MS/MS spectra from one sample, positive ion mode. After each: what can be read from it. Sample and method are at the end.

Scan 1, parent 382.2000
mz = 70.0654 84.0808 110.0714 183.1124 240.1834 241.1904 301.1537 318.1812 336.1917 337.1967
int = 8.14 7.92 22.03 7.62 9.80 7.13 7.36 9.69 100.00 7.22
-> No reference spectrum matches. No confident formula. Low-mass fragments fit 110.0714 C5H8N3+, 84.0808 C5H10N+, 70.0654 C4H8N+. tR 2.4 min.

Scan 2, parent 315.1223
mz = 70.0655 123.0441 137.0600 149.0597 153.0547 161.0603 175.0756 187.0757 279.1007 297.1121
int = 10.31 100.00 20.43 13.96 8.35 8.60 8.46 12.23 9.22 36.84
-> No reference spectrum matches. No confident formula. Losses from the precursor: H2O to 297.1121. Low-mass fragments fit 153.0547 C8H9O3+, 137.0600 C8H9O2+, 123.0441 C7H7O2+, 70.0655 C4H8N+. tR 2.4 min.

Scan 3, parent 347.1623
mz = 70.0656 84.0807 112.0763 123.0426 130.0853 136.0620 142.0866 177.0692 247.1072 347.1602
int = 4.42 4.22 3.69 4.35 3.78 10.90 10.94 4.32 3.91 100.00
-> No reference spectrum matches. No confident formula. Low-mass fragments fit 142.0866 C7H12NO2+, 136.0620 C5H6N5+, 112.0763 C6H10NO+, 84.0807 C5H10N+, 70.0656 C4H8N+. tR 2.4 min.

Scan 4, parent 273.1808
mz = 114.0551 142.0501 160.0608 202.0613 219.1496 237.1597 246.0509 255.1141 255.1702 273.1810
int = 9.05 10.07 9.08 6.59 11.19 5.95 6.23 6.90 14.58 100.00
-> Tentative composition C13H25N2O4+. tR 2.5 min.
Assigned peaks: 273.1810: C13H25N2O4+ (precursor); 255.1702: C13H23N2O3+ (loss of H2O); 237.1597: C13H21N2O2+ (loss of 2 H2O); 219.1496: C13H19N2O+ (loss of 3 H2O); 160.0608: C6H10NO4+; 142.0501: C6H8NO3+; 114.0551: C5H8NO2+

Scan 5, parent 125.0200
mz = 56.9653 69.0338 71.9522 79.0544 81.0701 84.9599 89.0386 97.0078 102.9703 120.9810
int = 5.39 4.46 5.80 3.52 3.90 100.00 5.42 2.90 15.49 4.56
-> Reads as inorganic or metal-containing ion. tR 2.5 min.

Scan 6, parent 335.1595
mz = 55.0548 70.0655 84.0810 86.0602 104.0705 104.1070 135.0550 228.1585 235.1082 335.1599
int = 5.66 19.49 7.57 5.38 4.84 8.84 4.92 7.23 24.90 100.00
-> Tentative composition C17H23N2O5+. tR 2.5 min.
Assigned peaks: 335.1599: C17H23N2O5+ (precursor); 235.1082: C12H15N2O3+; 135.0550: C7H7N2O+; 104.1070: C5H14NO+; 104.0705: C4H10NO2+; 86.0602: C4H8NO+; 84.0810: C5H10N+; 70.0655: C4H8N+; 55.0548: C4H7+

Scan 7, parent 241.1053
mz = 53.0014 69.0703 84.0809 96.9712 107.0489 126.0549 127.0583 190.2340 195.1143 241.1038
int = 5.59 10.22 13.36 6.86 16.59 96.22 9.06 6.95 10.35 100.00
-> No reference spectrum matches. No confident formula. Low-mass fragments fit 107.0489 C7H7O+, 84.0809 C5H10N+, 69.0703 C5H9+. tR 2.5 min.

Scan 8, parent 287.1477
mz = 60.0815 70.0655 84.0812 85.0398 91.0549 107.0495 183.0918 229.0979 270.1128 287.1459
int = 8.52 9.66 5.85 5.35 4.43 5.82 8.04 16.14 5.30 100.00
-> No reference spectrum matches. No confident formula. Low-mass fragments fit 107.0495 C7H7O+, 91.0549 C7H7+, 85.0398 C3H5N2O+, 84.0812 C5H10N+, 70.0655 C4H8N+. tR 2.5 min.

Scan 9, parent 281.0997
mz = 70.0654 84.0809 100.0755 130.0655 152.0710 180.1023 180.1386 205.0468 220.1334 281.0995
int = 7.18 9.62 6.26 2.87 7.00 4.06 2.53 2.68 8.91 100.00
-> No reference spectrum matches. No confident formula. Low-mass fragments fit 152.0710 C8H10NO2+, 130.0655 C9H8N+, 100.0755 C5H10NO+, 84.0809 C5H10N+, 70.0654 C4H8N+. tR 2.5 min.

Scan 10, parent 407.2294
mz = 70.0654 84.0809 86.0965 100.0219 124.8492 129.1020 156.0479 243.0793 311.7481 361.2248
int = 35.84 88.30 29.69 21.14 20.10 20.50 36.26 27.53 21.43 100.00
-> Tentative composition C20H31N4O5+. This spectrum alone may not be enough to confirm it. tR 2.5 min.
Assigned peaks: 361.2248: C19H29N4O3+ (loss of CH2O2); 129.1020: C6H13N2O+; 86.0965: C5H12N+; 84.0809: C5H10N+; 70.0654: C4H8N+
Candidates for C20H30N4O5 [M+H]+, with the chance of each: Ile-Gln-Phe, CCC(C)C(N)C(=O)NC(CCC(N)=O)C(=O)NC(Cc1ccccc1)C(=O)O (0.22); Leu-Gln-Phe, CC(C)CC(N)C(=O)NC(CCC(N)=O)C(=O)NC(Cc1ccccc1)C(=O)O (0.07); something else (0.71)

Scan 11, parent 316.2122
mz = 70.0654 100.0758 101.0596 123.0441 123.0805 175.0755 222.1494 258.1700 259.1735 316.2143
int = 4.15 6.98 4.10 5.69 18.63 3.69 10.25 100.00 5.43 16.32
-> Tentative composition C16H30NO5+. tR 2.5 min.
Assigned peaks: 316.2143: C16H30NO5+ (precursor); 258.1700: C13H24NO4+ (loss of C3H6O); 222.1494: C13H20NO2+ (loss of C3H10O3); 123.0805: C8H11O+; 123.0441: C7H7O2+; 101.0596: C5H9O2+; 100.0758: C5H10NO+; 70.0654: C4H8N+

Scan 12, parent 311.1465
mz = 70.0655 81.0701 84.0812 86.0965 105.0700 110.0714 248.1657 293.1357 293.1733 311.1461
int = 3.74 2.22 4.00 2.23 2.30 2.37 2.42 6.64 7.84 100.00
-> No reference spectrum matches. No confident formula. Losses from the precursor: H2O to 293.1357. Low-mass fragments fit 110.0714 C5H8N3+, 105.0700 C8H9+, 86.0965 C5H12N+, 84.0812 C5H10N+, 81.0701 C6H9+, 70.0655 C4H8N+. tR 2.5 min.

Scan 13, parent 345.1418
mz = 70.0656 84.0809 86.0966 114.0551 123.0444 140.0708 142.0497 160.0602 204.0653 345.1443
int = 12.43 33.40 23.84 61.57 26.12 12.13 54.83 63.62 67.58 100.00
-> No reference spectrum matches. Candidate ion formulas, none certain: C16H22N2NaO5+ (score 0.42, explains 91%). Low-mass fragments fit 142.0497 C6H8NO3+, 140.0708 C7H10NO2+, 123.0444 C7H7O2+, 114.0551 C5H8NO2+, 86.0966 C5H12N+, 84.0809 C5H10N+, 70.0656 C4H8N+. tR 2.5 min.

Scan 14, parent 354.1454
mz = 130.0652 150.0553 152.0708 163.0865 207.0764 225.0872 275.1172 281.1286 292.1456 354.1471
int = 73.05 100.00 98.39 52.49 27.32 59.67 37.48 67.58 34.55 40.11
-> C19H20N3O4+; most likely C19H19N3O4 as [M+H]+. No structure assigned. tR 2.6 min.
Assigned peaks: 354.1471: C19H20N3O4+ (precursor); 292.1456: C18H18N3O+ (loss of CH2O3); 281.1286: C17H17N2O2+ (loss of C2H3NO2); 275.1172: C18H15N2O+ (loss of CH5NO3); 225.0872: C10H13N2O4+; 207.0764: C10H11N2O3+; 163.0865: C9H11N2O+; 152.0708: C8H10NO2+; 150.0553: C8H8NO2+; 130.0652: C9H8N+
Candidates for C19H19N3O4 [M+H]+, with the chance of each: Cc1ncc(CO)c(C2NC(C(=O)O)Cc3c2[nH]c2ccccc32)c1O (0.46); Cc1ncc(CO)c(C=NC(Cc2c[nH]c3ccccc23)C(=O)O)c1O (0.09); O=C(O)C1=CC(=CC=NC(Cc2c[nH]c3ccccc23)C(=O)O)CCN1 (0.03); something else (0.42)

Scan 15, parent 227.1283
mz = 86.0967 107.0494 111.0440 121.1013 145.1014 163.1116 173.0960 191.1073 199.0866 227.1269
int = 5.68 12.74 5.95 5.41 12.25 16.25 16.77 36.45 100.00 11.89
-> The ion is C12H19O4+. This scan alone may not settle the call. tR 2.6 min.

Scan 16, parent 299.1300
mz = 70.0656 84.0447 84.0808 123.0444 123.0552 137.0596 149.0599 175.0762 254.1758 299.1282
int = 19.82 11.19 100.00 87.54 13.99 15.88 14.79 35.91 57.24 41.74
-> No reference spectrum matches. No confident formula. Low-mass fragments fit 123.0444 C7H7O2+, 84.0808 C5H10N+, 84.0447 C4H6NO+, 70.0656 C4H8N+. tR 2.6 min.

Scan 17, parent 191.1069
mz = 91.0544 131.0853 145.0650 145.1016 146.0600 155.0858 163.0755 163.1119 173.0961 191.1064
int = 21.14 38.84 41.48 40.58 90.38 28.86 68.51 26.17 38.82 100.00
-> The ion is C12H15O2+. tR 2.6 min.
Assigned peaks: 191.1064: C12H15O2+ (precursor); 173.0961: C12H13O+ (loss of H2O); 163.1119: C11H15O+ (loss of CO); 163.0755: C10H11O2+ (loss of C2H4); 155.0858: C12H11+ (loss of 2 H2O); 145.1016: C11H13+ (loss of CH2O2); 145.0650: C10H9O+ (loss of C2H6O); 131.0853: C10H11+ (loss of C2H4O2); 91.0544: C7H7+

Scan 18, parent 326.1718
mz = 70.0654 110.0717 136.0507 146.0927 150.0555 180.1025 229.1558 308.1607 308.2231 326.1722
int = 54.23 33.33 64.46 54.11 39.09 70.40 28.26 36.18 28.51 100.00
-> C15H24N3O5+; most likely C15H23N3O5 as [M+H]+. No structure assigned. tR 2.6 min.
Assigned peaks: 326.1722: C15H24N3O5+ (precursor); 308.1607: C15H22N3O4+ (loss of H2O); 180.1025: C10H14NO2+; 150.0555: C8H8NO2+; 146.0927: C5H12N3O2+; 136.0507: C6H6N3O+; 110.0717: C5H8N3+; 70.0654: C4H8N+
Candidates for C15H23N3O5 [M+H]+, with the chance of each: O=C(O)CCCCCCCC(=O)NC(Cc1cnc[nH]1)C(=O)O (in silico) (0.17); something else (0.83)

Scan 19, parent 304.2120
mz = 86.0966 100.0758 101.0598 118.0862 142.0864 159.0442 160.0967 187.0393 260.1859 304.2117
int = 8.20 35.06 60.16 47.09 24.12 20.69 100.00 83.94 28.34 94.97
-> C15H30NO5+; most likely C15H29NO5 as [M+H]+. No structure assigned. This scan alone may not settle the call. tR 2.6 min.
Assigned peaks: 304.2117: C15H30NO5+ (precursor); 260.1859: C13H26NO4+ (loss of C2H4O); 160.0967: C7H14NO3+; 142.0864: C7H12NO2+; 118.0862: C5H12NO2+; 101.0598: C5H9O2+; 100.0758: C5H10NO+; 86.0966: C5H12N+

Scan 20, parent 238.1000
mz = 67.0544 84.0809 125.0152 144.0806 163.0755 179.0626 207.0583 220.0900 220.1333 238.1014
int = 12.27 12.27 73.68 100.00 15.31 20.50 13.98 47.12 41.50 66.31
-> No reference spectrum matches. No confident formula. Losses from the precursor: H2O to 220.0900, CH5N to 207.0583. Low-mass fragments fit 144.0806 C10H10N+, 84.0809 C5H10N+, 67.0544 C5H7+. tR 2.6 min.

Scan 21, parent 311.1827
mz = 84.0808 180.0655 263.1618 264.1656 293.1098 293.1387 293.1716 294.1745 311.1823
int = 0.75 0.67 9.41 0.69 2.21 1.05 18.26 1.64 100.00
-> Tentative composition C15H28NaO5+. tR 2.6 min.
Assigned peaks: 311.1823: C15H28NaO5+ (precursor); 293.1716: C15H26NaO4+ (loss of H2O); 263.1618: C14H24NaO3+ (loss of CH4O2)

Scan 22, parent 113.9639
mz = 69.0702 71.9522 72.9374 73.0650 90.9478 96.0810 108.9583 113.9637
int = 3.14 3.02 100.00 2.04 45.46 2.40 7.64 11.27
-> Reads as iron adduct ion (FeC2H4NO+). tR 2.6 min.

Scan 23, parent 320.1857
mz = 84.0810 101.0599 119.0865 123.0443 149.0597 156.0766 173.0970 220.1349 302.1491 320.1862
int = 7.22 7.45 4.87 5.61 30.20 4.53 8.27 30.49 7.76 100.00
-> C18H26NO4+; most likely C18H25NO4 as [M+H]+. No structure assigned. This scan alone may not settle the call. tR 2.6 min.
Assigned peaks: 320.1862: C18H26NO4+ (precursor); 173.0970: C12H13O+; 149.0597: C9H9O2+; 123.0443: C7H7O2+; 119.0865: C9H11+; 101.0599: C5H9O2+; 84.0810: C5H10N+

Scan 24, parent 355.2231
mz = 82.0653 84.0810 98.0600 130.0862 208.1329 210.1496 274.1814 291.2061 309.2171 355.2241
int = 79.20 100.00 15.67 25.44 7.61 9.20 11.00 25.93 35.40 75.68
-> Tentative composition C18H31N2O5+. This scan alone may not settle the call. tR 2.6 min.
Assigned peaks: 355.2241: C18H31N2O5+ (precursor); 309.2171: C17H29N2O3+ (loss of CH2O2); 291.2061: C17H27N2O2+ (loss of CH2O2 + H2O); 274.1814: C17H24NO2+ (loss of CH7NO3); 210.1496: C12H20NO2+; 208.1329: C12H18NO2+; 130.0862: C6H12NO2+; 98.0600: C5H8NO+; 84.0810: C5H10N+; 82.0653: C5H8N+

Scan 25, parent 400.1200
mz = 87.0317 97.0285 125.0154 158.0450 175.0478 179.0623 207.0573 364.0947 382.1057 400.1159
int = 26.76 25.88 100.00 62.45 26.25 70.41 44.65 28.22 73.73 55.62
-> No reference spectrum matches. No confident formula. Low-mass fragments fit 158.0450 C6H8NO4+, 97.0285 C5H5O2+. tR 2.6 min.

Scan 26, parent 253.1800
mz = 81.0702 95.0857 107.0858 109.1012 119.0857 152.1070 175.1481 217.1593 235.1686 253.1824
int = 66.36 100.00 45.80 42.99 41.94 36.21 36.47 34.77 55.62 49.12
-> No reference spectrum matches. No confident formula. Losses from the precursor: H2O to 235.1686, 2 H2O to 217.1593. Low-mass fragments fit 119.0857 C9H11+, 109.1012 C8H13+, 107.0858 C8H11+, 95.0857 C7H11+, 81.0702 C6H9+. tR 2.6 min.

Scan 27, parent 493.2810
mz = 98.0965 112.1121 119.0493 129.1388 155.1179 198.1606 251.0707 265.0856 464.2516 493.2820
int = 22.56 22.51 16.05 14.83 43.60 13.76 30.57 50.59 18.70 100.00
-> [M+H]+ of C28H36N4O4; a weak lead is O=C1C2c3cc(ccc3OC2c2ccc(O)cc2)C2CC(O)=NCCCN1CCCCNCCCN2 or something close to it. tR 2.6 min.
Assigned peaks: 493.2820: C28H37N4O4+ (precursor); 265.0856: C17H13O3+; 251.0707: C16H11O3+; 198.1606: C10H20N3O+; 155.1179: C8H15N2O+; 129.1388: C7H17N2+; 119.0493: C8H7O+; 112.1121: C7H14N+; 98.0965: C6H12N+
Candidates for C28H36N4O4 [M+H]+, with the chance of each: O=C1C2c3cc(ccc3OC2c2ccc(O)cc2)C2CC(O)=NCCCN1CCCCNCCCN2 (0.35); O=C1CC2NCCCNCCCCN(CCCN1)C(=O)C=Cc1ccc(O)c(c1)Oc1ccc2cc1 (0.12); O=C1CC2NCCCNCCCCN(CCCN1)C(=O)C1c3c(cccc32)OC1c1ccc(O)cc1 (0.11); O=C1CC2NCCCCNCCCN(CCCN1)C(=O)C1c3cc2ccc3OC1c1ccc(O)cc1 (0.06); something else (0.36)

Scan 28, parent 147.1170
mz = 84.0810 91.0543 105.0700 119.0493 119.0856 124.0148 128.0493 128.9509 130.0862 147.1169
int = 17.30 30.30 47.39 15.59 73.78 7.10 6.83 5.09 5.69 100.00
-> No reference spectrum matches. No confident formula. Losses from the precursor: C2H4 to 119.0856, C3H6 to 105.0700, C4H8 to 91.0543. Low-mass fragments fit 119.0856 C9H11+, 105.0700 C8H9+, 91.0543 C7H7+. tR 2.6 min.

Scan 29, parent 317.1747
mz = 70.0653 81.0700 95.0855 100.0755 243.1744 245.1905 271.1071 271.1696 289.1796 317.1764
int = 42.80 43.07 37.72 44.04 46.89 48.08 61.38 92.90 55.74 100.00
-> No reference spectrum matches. No confident formula. Losses from the precursor: CO to 289.1796, CH2O2 to 271.1696, C2H2O3 to 243.1744. Low-mass fragments fit 100.0755 C5H10NO+, 95.0855 C7H11+, 81.0700 C6H9+, 70.0653 C4H8N+. tR 2.6 min.

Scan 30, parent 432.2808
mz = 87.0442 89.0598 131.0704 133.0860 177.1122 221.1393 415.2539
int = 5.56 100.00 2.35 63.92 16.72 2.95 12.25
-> Likely Nonaethylene glycol, OCCOCCOCCOCCOCCOCCOCCOCCOCCO (C18H38O10, [M+NH4]+). tR 2.6 min.
Assigned peaks: 415.2539: C18H39O10+ (loss of NH3); 177.1122: C8H17O4+ (piece *CCOCCOCCOCCO); 133.0860: C6H13O3+ (piece *CCOCCOCCO); 89.0598: C4H9O2+ (piece *CCOCCO); 87.0442: C4H7O2+
Candidates for C18H38O10 [M+NH4]+, with the chance of each: Nonaethylene glycol, OCCOCCOCCOCCOCCOCCOCCOCCOCCO (0.88); something else (0.12)

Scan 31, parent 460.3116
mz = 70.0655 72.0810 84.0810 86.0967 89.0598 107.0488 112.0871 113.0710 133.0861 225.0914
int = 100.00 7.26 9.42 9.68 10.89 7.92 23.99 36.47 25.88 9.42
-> Tentative composition C20H46NO10+. This scan alone may not settle the call. tR 2.7 min.
Assigned peaks: 133.0861: C6H13O3+; 107.0488: C7H7O+; 89.0598: C4H9O2+

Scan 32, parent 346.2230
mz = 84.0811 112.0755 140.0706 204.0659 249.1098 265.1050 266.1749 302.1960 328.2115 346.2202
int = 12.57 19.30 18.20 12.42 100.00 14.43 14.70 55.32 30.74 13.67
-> Tentative composition C17H32NO6+. This scan alone may not settle the call. tR 2.7 min.
Assigned peaks: 346.2202: C17H32NO6+ (precursor); 328.2115: C17H30NO5+ (loss of H2O); 302.1960: C15H28NO5+ (loss of C2H4O); 266.1749: C15H24NO3+ (loss of C2H8O3); 140.0706: C7H10NO2+; 112.0755: C6H10NO+; 84.0811: C5H10N+

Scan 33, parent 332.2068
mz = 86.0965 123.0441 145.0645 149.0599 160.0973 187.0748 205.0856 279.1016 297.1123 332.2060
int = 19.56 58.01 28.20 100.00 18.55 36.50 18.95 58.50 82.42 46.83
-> Tentative composition C16H30NO6+. This scan alone may not settle the call. tR 2.7 min.
Assigned peaks: 332.2060: C16H30NO6+ (precursor); 160.0973: C7H14NO3+; 149.0599: C9H9O2+; 145.0645: C10H9O+; 123.0441: C7H7O2+; 86.0965: C5H12N+

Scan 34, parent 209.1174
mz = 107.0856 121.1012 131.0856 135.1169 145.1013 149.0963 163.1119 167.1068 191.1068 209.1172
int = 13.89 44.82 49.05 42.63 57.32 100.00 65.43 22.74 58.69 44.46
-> [M+H-H2O]+ of C12H18O4; a weak lead is 12-hydroxyjasmonic acid, O=C(O)CC1CCC(=O)C1CC=CCCO or something close to it. tR 2.7 min.
Assigned peaks: 209.1172: C12H17O3+ (precursor); 191.1068: C12H15O2+ (loss of H2O); 167.1068: C10H15O2+ (loss of C2H2O); 163.1119: C11H15O+ (loss of CH2O2); 149.0963: C10H13O+ (loss of C2H4O2); 145.1013: C11H13+ (loss of CH2O2 + H2O); 135.1169: C10H15+ (loss of C2H2O3); 131.0856: C10H11+ (loss of C2H6O3); 121.1012: C9H13+ (loss of C3H4O3); 107.0856: C8H11+
Candidates for C12H18O4 [M+H-H2O]+, with the chance of each: 12-hydroxyjasmonic acid, O=C(O)CC1CCC(=O)C1CC=CCCO (0.22); 4'-hydroxyjasmonic acid, CC(O)C=CCC1C(=O)CCC1CC(=O)O (0.06); something else (0.72)

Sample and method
Organism or sample type: Mus musculus
MS platform: Q Exactive
Sample: material: stool; latitude and longitude as deposited: 42.06 N, 87.67 W; method: C18 reverse phase, positive mode, Q Exactive; sleep: sleep deprivation; extract: methanol-water (1:1); time: surgery; strain: C57BL/6N; treatment: MV
Title: ONR Primary - Stool
Keywords: sleep, GNPS, ONR, Stool, Metabolomics
Accession: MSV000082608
